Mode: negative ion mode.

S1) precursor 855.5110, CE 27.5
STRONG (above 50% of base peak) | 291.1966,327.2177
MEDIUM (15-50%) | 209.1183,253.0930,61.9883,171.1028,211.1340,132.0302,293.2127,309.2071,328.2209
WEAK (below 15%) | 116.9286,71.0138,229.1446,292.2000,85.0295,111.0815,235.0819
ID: Small ions: 171.1028 C9H15O3-, 111.0815 C7H11O-, 85.0295 C4H5O2-, 71.0138 C3H3O2-. Formula: undetermined. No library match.

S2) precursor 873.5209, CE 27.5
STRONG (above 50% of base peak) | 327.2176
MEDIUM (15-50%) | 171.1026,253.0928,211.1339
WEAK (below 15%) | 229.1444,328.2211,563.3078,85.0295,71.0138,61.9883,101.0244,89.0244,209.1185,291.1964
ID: Tentative composition C45H77O16-. Confidence 0.63.
Peaks: 71.0138: C3H3O2-; 85.0295: C4H5O2-; 171.1026: C9H15O3-; 211.1339: C12H19O3-; 229.1444: C12H21O4-; 253.0928: C9H17O8-; 327.2176: C18H31O5-; 563.3078: C27H47O12-

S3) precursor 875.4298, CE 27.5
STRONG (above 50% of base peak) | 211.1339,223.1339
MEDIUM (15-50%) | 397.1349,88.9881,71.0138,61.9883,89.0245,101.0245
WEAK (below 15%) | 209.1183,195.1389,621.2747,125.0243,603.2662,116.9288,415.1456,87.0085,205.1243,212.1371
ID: Tentative composition C42H67O19-. Confidence 0.63.
Peaks: 71.0138: C3H3O2-; 87.0085: C3H3O3-; 88.9881: C2HO4-; 89.0245: C3H5O3-; 101.0245: C4H5O3-; 125.0243: C6H5O3-; 195.1389: C12H19O2-; 205.1243: C13H17O2-; 209.1183: C12H17O3-; 211.1339: C12H19O3-; 223.1339: C13H19O3-; 397.1349: C15H25O12-; 415.1456: C15H27O13-; 603.2662: C28H43O14-

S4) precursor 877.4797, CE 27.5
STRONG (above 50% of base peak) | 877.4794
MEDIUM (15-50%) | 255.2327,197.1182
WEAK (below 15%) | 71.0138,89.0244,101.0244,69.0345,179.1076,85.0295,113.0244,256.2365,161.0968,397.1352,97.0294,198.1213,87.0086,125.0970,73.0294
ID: Tentative composition C43H73O18-. Confidence 0.59.
Peaks: 69.0345: C4H5O-; 71.0138: C3H3O2-; 73.0294: C3H5O2-; 85.0295: C4H5O2-; 87.0086: C3H3O3-; 89.0244: C3H5O3-; 97.0294: C5H5O2-; 101.0244: C4H5O3-; 113.0244: C5H5O3-; 125.0970: C8H13O-; 161.0968: C11H13O-; 179.1076: C11H15O2-; 197.1182: C11H17O3-; 255.2327: C16H31O2-; 397.1352: C15H25O12-; 877.4794: C43H73O18- precursor

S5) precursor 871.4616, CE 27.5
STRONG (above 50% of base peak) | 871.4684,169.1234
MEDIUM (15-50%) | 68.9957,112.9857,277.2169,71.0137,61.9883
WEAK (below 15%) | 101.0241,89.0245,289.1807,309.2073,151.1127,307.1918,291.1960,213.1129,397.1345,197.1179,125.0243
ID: Small ions: 169.1234 C10H17O2-, 151.1127 C10H15O-, 125.0243 C6H5O3-, 101.0241 C4H5O3-, 89.0245 C3H5O3-, 71.0137 C3H3O2-. Formula: undetermined. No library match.

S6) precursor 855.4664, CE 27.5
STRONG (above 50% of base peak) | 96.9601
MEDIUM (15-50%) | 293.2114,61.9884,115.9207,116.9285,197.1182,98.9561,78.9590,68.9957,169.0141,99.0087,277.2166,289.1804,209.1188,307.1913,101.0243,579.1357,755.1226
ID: Small ions: 101.0243 C4H5O3-, 99.0087 C4H3O3-. Formula: undetermined. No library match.

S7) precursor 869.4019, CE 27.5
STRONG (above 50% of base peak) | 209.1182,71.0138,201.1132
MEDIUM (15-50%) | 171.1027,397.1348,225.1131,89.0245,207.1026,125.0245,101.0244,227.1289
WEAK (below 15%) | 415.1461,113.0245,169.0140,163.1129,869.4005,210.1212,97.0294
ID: Small ions: 171.1027 C9H15O3-, 163.1129 C11H15O-, 125.0245 C6H5O3-, 113.0245 C5H5O3-, 101.0244 C4H5O3-, 97.0294 C5H5O2-, 89.0245 C3H5O3-, 71.0138 C3H3O2-. Formula: undetermined. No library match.

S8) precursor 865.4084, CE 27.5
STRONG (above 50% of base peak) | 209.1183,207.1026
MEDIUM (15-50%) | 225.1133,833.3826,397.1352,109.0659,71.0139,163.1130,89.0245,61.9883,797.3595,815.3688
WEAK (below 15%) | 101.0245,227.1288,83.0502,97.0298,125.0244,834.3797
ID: Mass differences fit CH4O to 833.3826. Small ions: 163.1130 C11H15O-, 125.0244 C6H5O3-, 109.0659 C7H9O-, 101.0245 C4H5O3-, 97.0298 C5H5O2-, 89.0245 C3H5O3-, 83.0502 C5H7O-, 71.0139 C3H3O2-. Formula: undetermined. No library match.

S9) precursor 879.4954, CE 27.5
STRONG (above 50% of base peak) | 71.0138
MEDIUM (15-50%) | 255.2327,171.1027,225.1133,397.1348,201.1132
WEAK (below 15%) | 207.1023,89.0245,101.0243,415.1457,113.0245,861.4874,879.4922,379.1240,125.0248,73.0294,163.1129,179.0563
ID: Likely formula C43H76O18 ([M-H]-, ion C43H75O18-). Confidence 0.88.
Peaks: 71.0138: C3H3O2-; 73.0294: C3H5O2-; 89.0245: C3H5O3-; 101.0243: C4H5O3-; 113.0245: C5H5O3-; 125.0248: C6H5O3-; 163.1129: C11H15O-; 171.1027: C9H15O3-; 179.0563: C6H11O6-; 201.1132: C10H17O4-; 207.1023: C12H15O3-; 225.1133: C12H17O4-; 255.2327: C16H31O2-; 379.1240: C15H23O11-; 397.1348: C15H25O12-; 415.1457: C15H27O13-; 861.4874: C43H73O17-; 879.4922: C43H75O18- precursor

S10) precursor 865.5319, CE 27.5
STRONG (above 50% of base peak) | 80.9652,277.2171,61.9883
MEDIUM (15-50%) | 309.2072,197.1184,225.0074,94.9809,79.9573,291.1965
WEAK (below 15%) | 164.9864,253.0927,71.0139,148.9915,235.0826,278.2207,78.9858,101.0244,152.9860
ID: Small ions: 101.0244 C4H5O3-, 71.0139 C3H3O2-. Formula: undetermined. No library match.

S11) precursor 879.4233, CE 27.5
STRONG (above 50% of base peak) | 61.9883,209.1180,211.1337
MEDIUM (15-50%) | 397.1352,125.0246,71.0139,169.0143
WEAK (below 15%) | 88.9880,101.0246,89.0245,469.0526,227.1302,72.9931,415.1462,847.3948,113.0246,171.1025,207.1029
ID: Small ions: 171.1025 C9H15O3-, 125.0246 C6H5O3-, 113.0246 C5H5O3-, 101.0246 C4H5O3-, 89.0245 C3H5O3-, 72.9931 C2HO3-, 71.0139 C3H3O2-. Formula: undetermined. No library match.

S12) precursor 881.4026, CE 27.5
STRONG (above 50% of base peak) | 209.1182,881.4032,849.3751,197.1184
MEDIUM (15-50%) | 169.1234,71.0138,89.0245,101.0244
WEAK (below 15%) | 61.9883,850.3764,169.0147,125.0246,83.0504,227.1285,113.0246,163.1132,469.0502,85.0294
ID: Small ions: 169.1234 C10H17O2-, 163.1132 C11H15O-, 125.0246 C6H5O3-, 113.0246 C5H5O3-, 101.0244 C4H5O3-, 89.0245 C3H5O3-, 85.0294 C4H5O2-, 83.0504 C5H7O-, 71.0138 C3H3O2-. Formula: undetermined. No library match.

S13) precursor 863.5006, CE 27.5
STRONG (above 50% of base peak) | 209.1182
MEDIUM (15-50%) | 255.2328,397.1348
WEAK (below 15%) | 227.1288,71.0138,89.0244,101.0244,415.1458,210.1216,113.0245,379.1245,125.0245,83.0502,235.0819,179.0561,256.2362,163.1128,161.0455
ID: Tentative composition C43H75O17-. Confidence 0.62.
Peaks: 71.0138: C3H3O2-; 83.0502: C5H7O-; 89.0244: C3H5O3-; 101.0244: C4H5O3-; 113.0245: C5H5O3-; 125.0245: C6H5O3-; 179.0561: C6H11O6-; 209.1182: C12H17O3-; 227.1288: C12H19O4-; 235.0819: C9H15O7-; 255.2328: C16H31O2-; 379.1245: C15H23O11-; 397.1348: C15H25O12-; 415.1458: C15H27O13-

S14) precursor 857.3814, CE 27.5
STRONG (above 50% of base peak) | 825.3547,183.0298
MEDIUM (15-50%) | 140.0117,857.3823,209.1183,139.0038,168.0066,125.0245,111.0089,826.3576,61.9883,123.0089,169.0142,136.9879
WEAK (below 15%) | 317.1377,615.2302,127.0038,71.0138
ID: Mass differences fit CH4O to 825.3547. Small ions: 127.0038 C5H3O4-, 125.0245 C6H5O3-, 111.0089 C5H3O3-, 71.0138 C3H3O2-. Formula: undetermined. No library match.

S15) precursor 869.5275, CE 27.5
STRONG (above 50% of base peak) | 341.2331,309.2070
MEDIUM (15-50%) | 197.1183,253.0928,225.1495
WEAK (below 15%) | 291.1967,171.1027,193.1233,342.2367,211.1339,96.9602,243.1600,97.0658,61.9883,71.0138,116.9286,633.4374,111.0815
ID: Small ions: 171.1027 C9H15O3-, 111.0815 C7H11O-, 97.0658 C6H9O-, 71.0138 C3H3O2-. Formula: undetermined. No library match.

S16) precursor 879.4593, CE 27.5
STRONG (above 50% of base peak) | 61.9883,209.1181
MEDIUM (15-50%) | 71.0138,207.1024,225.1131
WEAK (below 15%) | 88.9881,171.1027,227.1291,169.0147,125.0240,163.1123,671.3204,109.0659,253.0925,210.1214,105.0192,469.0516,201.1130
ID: Small ions: 171.1027 C9H15O3-, 109.0659 C7H9O-, 71.0138 C3H3O2-. Formula: undetermined. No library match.

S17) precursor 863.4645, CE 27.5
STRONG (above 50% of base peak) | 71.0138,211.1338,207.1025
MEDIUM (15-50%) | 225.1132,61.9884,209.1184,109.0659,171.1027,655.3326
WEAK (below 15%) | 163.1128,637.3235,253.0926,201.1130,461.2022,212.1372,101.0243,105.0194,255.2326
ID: Tentative composition C42H71O18-. Confidence 0.82.
Peaks: 71.0138: C3H3O2-; 101.0243: C4H5O3-; 105.0194: C3H5O4-; 109.0659: C7H9O-; 163.1128: C11H15O-; 171.1027: C9H15O3-; 201.1130: C10H17O4-; 207.1025: C12H15O3-; 209.1184: C12H17O3-; 211.1338: C12H19O3-; 225.1132: C12H17O4-; 253.0926: C9H17O8-; 255.2326: C16H31O2-; 461.2022: C21H33O11-; 655.3326: C33H51O13-

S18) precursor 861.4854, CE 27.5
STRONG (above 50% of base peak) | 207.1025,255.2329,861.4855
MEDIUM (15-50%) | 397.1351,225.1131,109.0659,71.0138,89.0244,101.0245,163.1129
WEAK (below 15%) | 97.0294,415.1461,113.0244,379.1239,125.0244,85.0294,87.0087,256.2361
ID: Likely formula C43H74O17 ([M-H]-, ion C43H73O17-). Confidence 0.77.
Peaks: 71.0138: C3H3O2-; 85.0294: C4H5O2-; 87.0087: C3H3O3-; 89.0244: C3H5O3-; 97.0294: C5H5O2-; 101.0245: C4H5O3-; 109.0659: C7H9O-; 113.0244: C5H5O3-; 125.0244: C6H5O3-; 163.1129: C11H15O-; 207.1025: C12H15O3-; 225.1131: C12H17O4-; 255.2329: C16H31O2-; 397.1351: C15H25O12-; 415.1461: C15H27O13-; 861.4855: C43H73O17- precursor

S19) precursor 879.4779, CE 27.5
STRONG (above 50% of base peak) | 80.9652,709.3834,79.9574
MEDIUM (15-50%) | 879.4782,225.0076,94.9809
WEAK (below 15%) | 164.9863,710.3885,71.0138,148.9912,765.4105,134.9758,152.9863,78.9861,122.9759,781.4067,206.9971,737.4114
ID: A weak lead: SQDG 34:3;O4, C43H76O16S, [M-H]-. Confidence 0.78.
Peaks: 71.0138: C3H3O2-; 78.9861: CH3O2S-; 80.9652: HO3S-; 94.9809: CH3O3S-; 122.9759: C2H3O4S-; 134.9758: C3H3O4S-; 148.9912: C4H5O4S-; 152.9863: C3H5O5S-; 164.9863: C4H5O5S-; 206.9971: C6H7O6S-; 225.0076: C6H9O7S-; 709.3834: C34H61O13S-; 781.4067: C37H65O15S-; 879.4782: C43H75O16S- precursor

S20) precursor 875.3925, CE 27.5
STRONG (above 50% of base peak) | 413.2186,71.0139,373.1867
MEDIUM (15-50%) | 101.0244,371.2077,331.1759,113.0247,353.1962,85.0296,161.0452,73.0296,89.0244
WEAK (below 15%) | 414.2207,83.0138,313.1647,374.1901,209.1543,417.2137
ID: Tentative composition C41H63O20-. Confidence 0.56.
Peaks: 71.0139: C3H3O2-; 73.0296: C3H5O2-; 83.0138: C4H3O2-; 85.0296: C4H5O2-; 89.0244: C3H5O3-; 101.0244: C4H5O3-; 113.0247: C5H5O3-; 161.0452: C6H9O5-; 209.1543: C13H21O2-; 331.1759: C16H27O7-; 371.2077: C19H31O7-; 373.1867: C18H29O8-; 413.2186: C21H33O8-; 417.2137: C20H33O9-

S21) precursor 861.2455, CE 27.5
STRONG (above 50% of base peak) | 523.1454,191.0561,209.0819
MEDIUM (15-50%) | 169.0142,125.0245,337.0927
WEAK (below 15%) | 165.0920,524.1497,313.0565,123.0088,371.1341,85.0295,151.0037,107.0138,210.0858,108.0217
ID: Tentative composition C40H45O21-. Confidence 0.59.
Peaks: 85.0295: C4H5O2-; 125.0245: C6H5O3-; 165.0920: C10H13O2-; 169.0142: C7H5O5-; 191.0561: C7H11O6-; 209.0819: C11H13O4-; 313.0565: C13H13O9-; 337.0927: C16H17O8-; 371.1341: C17H23O9-; 523.1454: C24H27O13-

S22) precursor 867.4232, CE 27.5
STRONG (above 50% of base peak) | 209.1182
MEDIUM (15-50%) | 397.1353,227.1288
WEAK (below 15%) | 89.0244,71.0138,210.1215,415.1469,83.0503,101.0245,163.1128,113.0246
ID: Small ions: 89.0244 C3H5O3-, 71.0138 C3H3O2-. Formula: undetermined. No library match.

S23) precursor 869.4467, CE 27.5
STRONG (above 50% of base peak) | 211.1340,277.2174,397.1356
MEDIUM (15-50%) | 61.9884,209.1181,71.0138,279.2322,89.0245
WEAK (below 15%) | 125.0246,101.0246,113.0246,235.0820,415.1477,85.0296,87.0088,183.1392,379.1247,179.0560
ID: Small ions: 125.0246 C6H5O3-, 113.0246 C5H5O3-, 101.0246 C4H5O3-, 89.0245 C3H5O3-, 87.0088 C3H3O3-, 85.0296 C4H5O2-, 71.0138 C3H3O2-. Formula: undetermined. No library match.

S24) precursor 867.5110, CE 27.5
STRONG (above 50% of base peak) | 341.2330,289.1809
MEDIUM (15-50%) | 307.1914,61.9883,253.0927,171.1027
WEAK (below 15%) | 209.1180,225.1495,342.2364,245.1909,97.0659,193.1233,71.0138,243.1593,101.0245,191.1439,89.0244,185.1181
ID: Small ions: 171.1027 C9H15O3-, 101.0245 C4H5O3-, 97.0659 C6H9O-, 89.0244 C3H5O3-, 71.0138 C3H3O2-. Formula: undetermined. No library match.

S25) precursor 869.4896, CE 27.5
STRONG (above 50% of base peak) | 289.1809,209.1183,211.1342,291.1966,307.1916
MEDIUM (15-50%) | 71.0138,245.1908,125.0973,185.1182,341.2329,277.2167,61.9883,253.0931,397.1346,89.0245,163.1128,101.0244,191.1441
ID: Small ions: 163.1128 C11H15O-, 125.0973 C8H13O-, 101.0244 C4H5O3-, 89.0245 C3H5O3-, 71.0138 C3H3O2-. Formula: undetermined. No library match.

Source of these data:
Organism listed for the study: Toxicodendron succedaneum
Instrument: Q Exactive
Data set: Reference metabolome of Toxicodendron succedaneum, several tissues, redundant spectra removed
